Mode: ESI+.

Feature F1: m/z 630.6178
252.2688[12%] C17H34N+
264.2686[100%] C18H34N+
282.2794[20%] C18H36NO+
ID: A weak lead: Cer 42:2;O2, C42H81NO3, [M+H-H2O]+. Retention time: 1463 s.

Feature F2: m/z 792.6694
252.2686[11%] C17H34N+
264.2685[100%] C18H34N+
282.2792[11%] C18H36NO+
612.6078[3%]
614.6234[5%] C42H80NO+
630.6187[3%]
ID: Likely the lipid HexCer 42:2;O2 (C48H91NO8, [M+H-H2O]+). Retention time: 1407 s.

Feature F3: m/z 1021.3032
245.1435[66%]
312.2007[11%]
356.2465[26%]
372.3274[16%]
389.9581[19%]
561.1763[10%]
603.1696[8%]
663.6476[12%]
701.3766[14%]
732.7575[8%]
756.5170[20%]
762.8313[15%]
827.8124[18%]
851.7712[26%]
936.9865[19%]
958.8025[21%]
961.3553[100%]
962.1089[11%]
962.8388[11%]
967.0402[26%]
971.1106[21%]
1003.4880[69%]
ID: Ion formula probably C47H54N2NaO22+. This ion alone may not settle the call. Much of the strong signal is not assigned to this ion. Retention time: 1472 s.

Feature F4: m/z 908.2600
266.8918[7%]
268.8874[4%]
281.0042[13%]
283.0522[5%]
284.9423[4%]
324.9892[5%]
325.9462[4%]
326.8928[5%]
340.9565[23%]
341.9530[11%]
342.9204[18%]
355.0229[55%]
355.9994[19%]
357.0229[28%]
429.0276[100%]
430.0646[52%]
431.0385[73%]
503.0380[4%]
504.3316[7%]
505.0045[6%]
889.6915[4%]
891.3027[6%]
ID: Likely siloxane background ion. A better scan would help confirm this. Retention time: 1449 s.

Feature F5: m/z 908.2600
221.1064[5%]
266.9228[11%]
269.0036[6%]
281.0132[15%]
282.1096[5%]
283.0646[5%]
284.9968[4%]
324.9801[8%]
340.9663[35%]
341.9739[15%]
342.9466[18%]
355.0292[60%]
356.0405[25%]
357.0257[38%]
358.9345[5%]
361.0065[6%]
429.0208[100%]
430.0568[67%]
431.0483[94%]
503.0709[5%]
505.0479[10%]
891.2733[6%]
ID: Likely siloxane background ion. A better scan would help confirm this. Retention time: 1440 s.

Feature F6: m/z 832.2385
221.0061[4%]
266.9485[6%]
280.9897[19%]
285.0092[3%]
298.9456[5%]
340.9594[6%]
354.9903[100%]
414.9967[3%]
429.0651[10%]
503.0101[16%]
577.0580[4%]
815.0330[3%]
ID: Likely siloxane background ion. A better scan would help confirm this. Retention time: 1411 s.

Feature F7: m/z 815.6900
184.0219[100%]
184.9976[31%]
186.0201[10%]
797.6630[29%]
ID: Ion formula probably C47H94N2O6P+. The selected precursor is its M+2 isotope peak. Retention time: 1403 s.

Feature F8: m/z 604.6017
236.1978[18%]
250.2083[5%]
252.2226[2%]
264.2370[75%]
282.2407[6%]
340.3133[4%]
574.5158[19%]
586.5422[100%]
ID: The ion is C40H78NO2+. A better scan would help confirm this. Much of the strong signal is not assigned to this ion. Retention time: 1467 s.

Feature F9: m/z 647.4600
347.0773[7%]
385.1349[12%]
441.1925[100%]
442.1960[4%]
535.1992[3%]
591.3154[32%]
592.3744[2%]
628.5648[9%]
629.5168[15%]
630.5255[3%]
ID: Ion formula probably C42H64O3P+. A better scan would help confirm this. Retention time: 1482 s.

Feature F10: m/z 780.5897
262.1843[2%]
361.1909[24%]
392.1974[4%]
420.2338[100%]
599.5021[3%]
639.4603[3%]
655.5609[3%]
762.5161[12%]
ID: The ion is C45H83NO7P+. A better scan would help confirm this. Retention time: 1389 s.

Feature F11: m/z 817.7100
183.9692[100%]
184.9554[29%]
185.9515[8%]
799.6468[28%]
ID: Ion formula probably C47H98N2O6P+. A better scan would help confirm this. Much of the strong signal is not assigned to this ion. Retention time: 1463 s.

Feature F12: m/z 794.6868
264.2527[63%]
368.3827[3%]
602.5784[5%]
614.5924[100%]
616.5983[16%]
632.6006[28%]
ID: The ion is C48H92NO7+. A better scan would help confirm this. Retention time: 1463 s.

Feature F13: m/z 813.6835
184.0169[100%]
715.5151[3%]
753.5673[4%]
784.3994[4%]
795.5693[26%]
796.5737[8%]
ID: The ion is C47H94N2O6P+. A better scan would help confirm this. Retention time: 1434 s.

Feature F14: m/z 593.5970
309.3268[23%] C20H41N2+
310.3104[100%] C20H40NO+
327.3371[34%] C20H43N2O+
ID: [M+H]+ of C38H76N2O2; probably CCCCCCCCCCCCCCCCCC(=O)NCCNC(=O)CCCCCCCCCCCCCCCCC or a near isomer. Retention time: 1434 s.
Ranked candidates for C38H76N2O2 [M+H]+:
- CCCCCCCCCCCCCCCCCC(=O)NCCNC(=O)CCCCCCCCCCCCCCCCC, p=75%
- something else, p=25%

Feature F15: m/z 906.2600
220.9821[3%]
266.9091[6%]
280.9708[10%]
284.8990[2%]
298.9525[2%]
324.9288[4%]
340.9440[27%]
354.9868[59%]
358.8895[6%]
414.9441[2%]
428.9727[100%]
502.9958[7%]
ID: Likely siloxane background ion. A better scan would help confirm this. Retention time: 1439 s.

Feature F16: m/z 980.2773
221.0572[6%] C13H10NaO2+
248.9621[4%]
264.9837[6%] C7H5O11+
266.9957[10%] C5H8NaO11+
281.0344[77%] C5H13O13+
282.0536[5%] C17H9NNaO2+
284.9987[3%]
295.0639[3%]
299.0031[16%] C11H7O10+
324.9738[8%]
326.9799[3%]
341.0076[38%]
355.0560[53%]
356.0566[4%]
358.9689[8%] C6H8NaO16+
369.0891[3%]
414.9993[13%] C11H11O17+
429.0495[100%]
430.0214[9%] C13H13NNaO14+
502.2607[4%]
503.0775[72%]
504.0388[7%]
ID: C45H51NNaO22+; most likely C45H51NO22 as [M+Na]+. No structure assigned. A better scan would help confirm this. Retention time: 1470 s.

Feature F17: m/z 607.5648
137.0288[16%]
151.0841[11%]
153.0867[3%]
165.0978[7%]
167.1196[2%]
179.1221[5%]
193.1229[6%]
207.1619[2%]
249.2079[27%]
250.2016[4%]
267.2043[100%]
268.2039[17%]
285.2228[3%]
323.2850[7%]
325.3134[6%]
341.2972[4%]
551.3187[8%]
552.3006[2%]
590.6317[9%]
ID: Ion formula probably C39H75O4+. A better scan would help confirm this. Much of the strong signal is not assigned to this ion. Retention time: 1498 s.

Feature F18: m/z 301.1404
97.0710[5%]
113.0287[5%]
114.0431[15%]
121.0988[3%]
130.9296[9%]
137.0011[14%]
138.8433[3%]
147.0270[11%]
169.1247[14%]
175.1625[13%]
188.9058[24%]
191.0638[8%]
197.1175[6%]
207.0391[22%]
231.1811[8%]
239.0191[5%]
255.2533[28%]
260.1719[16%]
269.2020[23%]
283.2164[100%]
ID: Ion formula probably C16H22NaO4+. A better scan would help confirm this. Retention time: 1488 s.

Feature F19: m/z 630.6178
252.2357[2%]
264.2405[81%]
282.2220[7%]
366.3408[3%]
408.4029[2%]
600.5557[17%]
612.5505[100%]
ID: Ion formula probably C42H80NO2+. A better scan would help confirm this. Much of the strong signal is not assigned to this ion. Retention time: 1463 s.

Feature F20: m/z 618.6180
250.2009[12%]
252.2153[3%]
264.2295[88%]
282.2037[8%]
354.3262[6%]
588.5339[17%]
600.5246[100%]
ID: The ion is C41H80NO2+. A better scan would help confirm this. Much of the strong signal is not assigned to this ion. Retention time: 1491 s.

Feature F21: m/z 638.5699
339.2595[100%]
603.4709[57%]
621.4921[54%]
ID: The ion is C39H76NO5+. A better scan would help confirm this. Much of the strong signal is not assigned to this ion. Retention time: 1398 s.

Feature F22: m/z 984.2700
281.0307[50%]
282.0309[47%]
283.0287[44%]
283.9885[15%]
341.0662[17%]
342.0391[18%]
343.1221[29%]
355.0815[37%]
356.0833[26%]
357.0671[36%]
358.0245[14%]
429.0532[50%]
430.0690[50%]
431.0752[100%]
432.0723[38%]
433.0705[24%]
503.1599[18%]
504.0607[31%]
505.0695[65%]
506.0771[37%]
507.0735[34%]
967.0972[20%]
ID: Likely siloxane background ion. A better scan would help confirm this. Retention time: 1472 s.

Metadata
Organism or sample type: Homo sapiens
Acquired on: LTQ Velos ETD
Study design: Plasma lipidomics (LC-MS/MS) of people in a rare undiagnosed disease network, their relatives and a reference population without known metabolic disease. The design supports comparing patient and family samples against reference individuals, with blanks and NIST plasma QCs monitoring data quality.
Material: blood plasma
Clinical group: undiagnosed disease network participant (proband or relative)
Method: LC-MS/MS lipidomics positive mode
Dataset: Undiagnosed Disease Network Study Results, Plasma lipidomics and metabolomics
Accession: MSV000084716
